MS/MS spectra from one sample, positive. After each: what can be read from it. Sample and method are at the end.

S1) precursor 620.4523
275.200 1.000 [C18H27O2+]; 293.211 0.413 [C18H29O3+]; 83.086 0.217 [C6H11+]; 105.070 0.209 [C8H9+]; 107.086 0.209 [C8H11+]; 81.070 0.202 [C6H9+]; 67.055 0.195 [C5H7+]; 91.055 0.188 [C7H7+]; 163.112 0.187 [C11H15O+]; 93.070 0.186 [C7H9+]; 79.055 0.185 [C6H7+]; 149.096 0.181 [C10H13O+]; 55.055 0.180 [C4H7+]; 119.086 0.179 [C9H11+]; 95.050 0.165 [C6H7O+]; 133.101 0.162 [C10H13+]; 145.101 0.150 [C11H13+]; 95.086 0.142 [C7H11+]; 184.073 0.129 [C9H12O4+•]; 107.050 0.113 [C7H7O+]; 131.086 0.109 [C10H11+]; 121.102 0.108 [C9H13+]; 223.133 0.108 [C13H19O3+]; 69.071 0.107 [C5H9+]; 147.117 0.107 [C11H15+]; 257.189 0.099; 125.096 0.096 [C8H13O+]; 97.102 0.091 [C7H13+]
-> Ion formula probably C36H62NO7+. Energy setting: 27.5.

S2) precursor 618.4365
291.195 1.000 [C18H27O3+]; 275.201 0.817 [C18H27O2+]; 293.211 0.664 [C18H29O3+]; 95.050 0.431 [C6H7O+]; 55.055 0.402 [C4H7+]; 81.071 0.399 [C6H9+]; 67.055 0.378 [C5H7+]; 91.055 0.376 [C7H7+]; 83.086 0.364 [C6H11+]; 79.055 0.350 [C6H7+]; 93.070 0.347 [C7H9+]; 105.070 0.322 [C8H9+]; 119.086 0.314 [C9H11+]; 163.112 0.307 [C11H15O+]; 145.101 0.281 [C11H13+]; 223.133 0.270 [C13H19O3+]; 107.086 0.265 [C8H11+]; 149.096 0.250 [C10H13O+]; 95.086 0.214 [C7H11+]; 133.101 0.208 [C10H13+]; 131.086 0.204 [C10H11+]; 107.049 0.197 [C7H7O+]; 69.071 0.196 [C5H9+]; 117.070 0.182 [C9H9+]; 121.101 0.160 [C9H13+]; 81.034 0.129 [C5H5O+]; 257.191 0.128 [C18H25O+]; 147.117 0.126 [C11H15+]
-> Likely formula C36H56O7 ([M+NH4]+, ion C36H60NO7+). Energy setting: 27.5.

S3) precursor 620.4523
293.211 1.000 [C18H29O3+]; 275.201 0.472 [C18H27O2+]; 81.071 0.315 [C6H9+]; 295.227 0.311 [C18H31O3+]; 55.055 0.294 [C4H7+]; 561.250 0.289; 67.055 0.287 [C5H7+]; 277.216 0.258 [C18H29O2+]; 93.071 0.249 [C7H9+]; 79.055 0.245 [C6H7+]; 91.055 0.241 [C7H7+]; 95.050 0.239 [C6H7O+]; 165.128 0.217 [C11H17O+]; 105.070 0.208 [C8H9+]; 95.086 0.185 [C7H11+]; 163.112 0.184 [C11H15O+]; 107.086 0.170 [C8H11+]; 291.195 0.165; 119.086 0.161 [C9H11+]; 107.049 0.153 [C7H7O+]; 113.096 0.150 [C7H13O+]; 149.096 0.148 [C10H13O+]; 83.086 0.138 [C6H11+]; 69.071 0.124 [C5H9+]; 85.102 0.123 [C6H13+]; 133.101 0.111 [C10H13+]; 223.133 0.110 [C13H19O3+]; 131.086 0.109 [C10H11+]
-> Ion formula probably C36H62NO7+. Energy setting: 27.5.

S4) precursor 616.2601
209.081 1.000 [C11H13O4+]; 149.060 0.444 [C9H9O2+]; 121.065 0.289 [C8H9O+]; 106.042 0.276 [C7H6O+•]; 193.086 0.234 [C11H13O3+]; 177.055 0.219 [C10H9O3+]; 161.060 0.218 [C10H9O2+]; 191.070 0.210 [C11H11O3+]; 181.086 0.200 [C10H13O3+]; 91.055 0.127 [C7H7+]; 153.091 0.120 [C9H13O2+]; 93.034 0.117 [C6H5O+]; 133.065 0.106 [C9H9O+]; 105.070 0.104 [C8H9+]; 103.055 0.081 [C8H7+]; 125.060 0.079 [C7H9O2+]; 93.070 0.060 [C7H9+]; 85.029 0.053 [C4H5O2+]; 95.050 0.042 [C6H7O+]; 131.049 0.042 [C9H7O+]; 163.076 0.042 [C10H11O2+]
-> [M+NH4]+ of C28H38O14; a weak lead is COc1cc(C=CCO)cc(OC)c1OC(CO)C(O)c1cc(OC)c(OC2OC(CO)C(O)C(O)C2O)c(OC)c1 or something close to it. Energy setting: 27.5.

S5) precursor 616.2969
161.060 1.000 [C10H9O2+]; 193.086 0.883 [C11H13O3+]; 105.070 0.520 [C8H9+]; 133.065 0.461 [C9H9O+]; 169.086 0.163 [C9H13O3+]; 163.112 0.149 [C11H15O+]; 227.128 0.143 [C12H19O4+]; 107.086 0.115 [C8H11+]; 93.070 0.114 [C7H9+]; 353.159 0.087 [C18H25O7+]; 115.055 0.082 [C9H7+]; 191.107 0.079 [C12H15O2+]; 81.034 0.071 [C5H5O+]; 121.101 0.071 [C9H13+]; 79.055 0.067 [C6H7+]; 109.029 0.065 [C6H5O2+]; 145.101 0.064 [C11H13+]; 209.117 0.062 [C12H17O3+]; 81.071 0.059 [C6H9+]; 143.060 0.056; 103.055 0.051 [C8H7+]; 55.019 0.050 [C3H3O+]; 167.107 0.046 [C10H15O2+]; 91.055 0.042 [C7H7+]; 127.039 0.042 [C6H7O3+]; 121.065 0.041 [C8H9O+]
-> Ion formula probably C29H46NO13+. Energy setting: 27.5.

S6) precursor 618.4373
291.195 1.000 [C18H27O3+]; 81.071 0.481 [C6H9+]; 273.185 0.343 [C18H25O2+]; 93.070 0.296 [C7H9+]; 119.086 0.295 [C9H11+]; 79.055 0.287 [C6H7+]; 275.201 0.283 [C18H27O2+]; 87.045 0.262 [C4H7O2+]; 67.055 0.245 [C5H7+]; 55.055 0.233 [C4H7+]; 145.101 0.220 [C11H13+]; 105.070 0.215 [C8H9+]; 91.055 0.209 [C7H7+]; 107.086 0.185 [C8H11+]; 131.086 0.185 [C10H11+]; 293.212 0.184 [C18H29O3+]; 83.086 0.177 [C6H11+]; 538.364 0.172; 95.050 0.167 [C6H7O+]; 95.086 0.164 [C7H11+]; 133.101 0.156 [C10H13+]; 147.081 0.151 [C10H11O+]; 97.102 0.146 [C7H13+]; 121.101 0.139 [C9H13+]; 69.071 0.135 [C5H9+]; 352.240 0.134 [C24H32O2+•]; 125.096 0.129 [C8H13O+]; 163.112 0.127 [C11H15O+]
-> Likely formula C36H56O7 ([M+NH4]+, ion C36H60NO7+). Energy setting: 27.5.

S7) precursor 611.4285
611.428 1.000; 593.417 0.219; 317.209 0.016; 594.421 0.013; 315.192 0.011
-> Likely formula C36H60O6 ([M+Na]+, ion C36H60NaO6+). Energy setting: 27.5.

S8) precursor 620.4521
291.195 1.000 [C18H27O3+]; 81.071 0.622 [C6H9+]; 91.055 0.456 [C7H7+]; 119.086 0.434 [C9H11+]; 79.055 0.380 [C6H7+]; 67.055 0.357 [C5H7+]; 105.070 0.355 [C8H9+]; 55.055 0.354 [C4H7+]; 259.206 0.332 [C18H27O+]; 97.102 0.316 [C7H13+]; 93.070 0.309 [C7H9+]; 273.185 0.298 [C18H25O2+]; 125.096 0.292 [C8H13O+]; 189.112 0.248 [C9H17O4+]; 107.086 0.236 [C8H11+]; 83.086 0.232 [C6H11+]; 145.101 0.216 [C11H13+]; 95.086 0.209 [C7H11+]; 131.086 0.208 [C10H11+]; 133.101 0.207 [C10H13+]; 117.070 0.189 [C9H9+]; 147.117 0.187 [C11H15+]; 95.050 0.185 [C6H7O+]; 121.102 0.159 [C9H13+]; 69.071 0.146 [C5H9+]; 83.050 0.140 [C5H7O+]; 159.117 0.139 [C12H15+]; 163.112 0.137 [C11H15O+]
-> Likely formula C36H58O7 ([M+NH4]+, ion C36H62NO7+). Energy setting: 27.5.

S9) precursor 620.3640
85.029 1.000 [C4H5O2+]; 69.034 0.840 [C4H5O+]; 127.039 0.690 [C6H7O3+]; 81.071 0.623 [C6H9+]; 93.070 0.540 [C7H9+]; 67.055 0.524 [C5H7+]; 387.253 0.523; 405.264 0.492; 79.055 0.417 [C6H7+]; 369.242 0.414; 97.029 0.399 [C5H5O2+]; 95.086 0.397 [C7H11+]; 105.070 0.372 [C8H9+]; 145.050 0.367 [C6H9O4+]; 91.055 0.354 [C7H7+]; 81.034 0.325 [C5H5O+]; 107.086 0.319 [C8H11+]; 119.086 0.308 [C9H11+]; 133.101 0.278 [C10H13+]; 109.102 0.267 [C8H13+]; 131.085 0.239 [C10H11+]; 117.070 0.214 [C9H9+]; 159.117 0.202 [C12H15+]; 145.101 0.196 [C11H13+]; 57.034 0.182 [C3H5O+]; 69.071 0.178 [C5H9+]; 121.101 0.177 [C9H13+]; 55.019 0.173 [C3H3O+]
-> [M+NH4]+ of C30H50O12; a weak lead is CCC=CCC=CCC=CCCCCCCCC(=O)OCC1OC(CO)(OC2OC(CO)C(O)C(O)C2O)C(O)C1O or something close to it. Energy setting: 27.5.
Possible structures for C30H50O12 [M+NH4]+ (probability): CCC=CCC=CCC=CCCCCCCCC(=O)OCC1OC(CO)(OC2OC(CO)C(O)C(O)C2O)C(O)C1O: 7% | CCC=CCC=CCC=CCCCCCCCC(=O)OCC1OC(OC2(CO)OC(CO)C(O)C2O)C(O)C(O)C1O: 7% | CCC=CCC=CCC=CCCCCCCCC(=O)OCC1(OC2OC(CO)C(O)C(O)C2O)OC(CO)C(O)C1O: 7% | not listed: 79%

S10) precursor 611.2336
163.039 1.000 [C9H7O3+]; 287.055 0.930 [C15H11O6+]; 287.092 0.652 [C16H15O5+]; 85.065 0.606 [C5H9O+]; 305.102 0.504 [C16H17O6+]; 165.055 0.500 [C9H9O3+]; 269.081 0.416 [C16H13O4+]; 321.113 0.337 [C20H17O4+]; 255.065 0.308 [C15H11O4+]; 179.070 0.272 [C10H11O3+]; 261.091 0.265 [C18H13O2+]; 339.122 0.261; 181.065 0.249 [C13H9O+]; 227.070 0.243 [C14H11O3+]; 203.034 0.237 [C11H7O4+]; 307.098 0.234 [C19H15O4+]; 85.029 0.233 [C4H5O2+]; 279.101 0.233; 367.118 0.230; 289.087 0.204 [C19H13O3+]; 167.071 0.203 [C9H11O3+]; 205.102 0.196 [C16H13+]; 153.070 0.192 [C12H9+]; 209.061 0.185 [C14H9O2+]; 91.054 0.183 [C7H7+]; 611.238 0.180 [C29H39O14+ (precursor)]; 153.018 0.178 [C7H5O4+]; 157.065 0.178 [C11H9O+]
-> Ion formula probably C29H39O14+. Energy setting: 27.5.

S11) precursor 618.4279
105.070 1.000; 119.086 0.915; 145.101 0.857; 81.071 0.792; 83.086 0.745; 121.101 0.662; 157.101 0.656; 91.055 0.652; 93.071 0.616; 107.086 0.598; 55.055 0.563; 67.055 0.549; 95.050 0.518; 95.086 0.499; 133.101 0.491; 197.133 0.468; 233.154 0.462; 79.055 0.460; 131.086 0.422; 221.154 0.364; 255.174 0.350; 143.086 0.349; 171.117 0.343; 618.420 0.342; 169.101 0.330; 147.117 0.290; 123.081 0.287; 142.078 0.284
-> Low-mass fragments fit 171.117 C13H15+, 169.101 C13H13+, 157.101 C12H13+, 147.117 C11H15+, 145.101 C11H13+, 143.086 C11H11+, 133.101 C10H13+, 131.086 C10H11+, 123.081 C8H11O+, 121.101 C9H13+, 119.086 C9H11+, 107.086 C8H11+, 105.070 C8H9+, 95.086 C7H11+, 95.050 C6H7O+, 93.071 C7H9+, 91.055 C7H7+, 79.055 C6H7+. Possible markers: 91.055 (benzyl or tropylium). Energy setting: 27.5.

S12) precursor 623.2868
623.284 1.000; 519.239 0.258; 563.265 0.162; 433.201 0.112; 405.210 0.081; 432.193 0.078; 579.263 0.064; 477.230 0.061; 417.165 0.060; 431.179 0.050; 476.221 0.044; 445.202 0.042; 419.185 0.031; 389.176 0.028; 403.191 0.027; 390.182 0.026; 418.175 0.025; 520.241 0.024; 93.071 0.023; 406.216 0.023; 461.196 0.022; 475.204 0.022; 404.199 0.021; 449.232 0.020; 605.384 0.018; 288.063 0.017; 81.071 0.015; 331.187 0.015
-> Precursor loses C6H10O4 to 477.230. Ranked ion formulas (unconfirmed): C36H39N4O6+, score 0.13. Energy setting: 27.5.

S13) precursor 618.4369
291.196 1.000 [C18H27O3+]; 275.201 0.823 [C18H27O2+]; 81.071 0.547 [C6H9+]; 105.070 0.476 [C8H9+]; 91.055 0.380 [C7H7+]; 79.055 0.330 [C6H7+]; 119.086 0.325 [C9H11+]; 273.185 0.315 [C18H25O2+]; 93.070 0.276 [C7H9+]; 67.055 0.242 [C5H7+]; 55.055 0.230 [C4H7+]; 133.101 0.218 [C10H13+]; 87.045 0.213 [C4H7O2+]; 95.086 0.205 [C7H11+]; 219.174 0.195 [C15H23O+]; 107.086 0.191 [C8H11+]; 145.101 0.187 [C11H13+]; 131.086 0.172 [C10H11+]; 95.050 0.168 [C6H7O+]; 97.065 0.142 [C6H9O+]; 69.071 0.135 [C5H9+]; 117.070 0.117 [C9H9+]; 121.101 0.115 [C9H13+]; 147.117 0.113 [C11H15+]; 107.049 0.110 [C7H7O+]; 149.096 0.103 [C10H13O+]; 83.086 0.097 [C6H11+]; 159.117 0.097 [C12H15+]
-> Likely formula C36H56O7 ([M+NH4]+, ion C36H60NO7+). Energy setting: 27.5.

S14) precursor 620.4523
275.201 1.000 [C18H27O2+]; 293.211 0.388 [C18H29O3+]; 91.055 0.291 [C7H7+]; 105.070 0.283 [C8H9+]; 81.071 0.279 [C6H9+]; 93.070 0.275 [C7H9+]; 67.055 0.273 [C5H7+]; 79.055 0.261 [C6H7+]; 119.086 0.243 [C9H11+]; 95.050 0.222 [C6H7O+]; 149.096 0.217 [C10H13O+]; 55.055 0.208 [C4H7+]; 145.101 0.204 [C11H13+]; 163.112 0.202 [C11H15O+]; 83.086 0.198 [C6H11+]; 133.101 0.198 [C10H13+]; 95.086 0.182 [C7H11+]; 107.086 0.181 [C8H11+]; 223.132 0.150 [C13H19O3+]; 131.086 0.142 [C10H11+]; 257.190 0.134 [C18H25O+]; 121.101 0.126 [C9H13+]; 69.071 0.120 [C5H9+]; 147.117 0.120 [C11H15+]; 159.117 0.112 [C12H15+]; 117.070 0.109 [C9H9+]; 107.050 0.094 [C7H7O+]; 109.101 0.089 [C8H13+]
-> Ion formula probably C36H62NO7+. Energy setting: 27.5.

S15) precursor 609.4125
609.412 1.000 [C36H58NaO6+ (precursor)]; 591.402 0.182 [C36H56NaO5+]; 315.193 0.026; 317.210 0.010 [C18H30NaO3+]; 592.404 0.010
-> Likely formula C36H58O6 ([M+Na]+, ion C36H58NaO6+). Energy setting: 27.5.
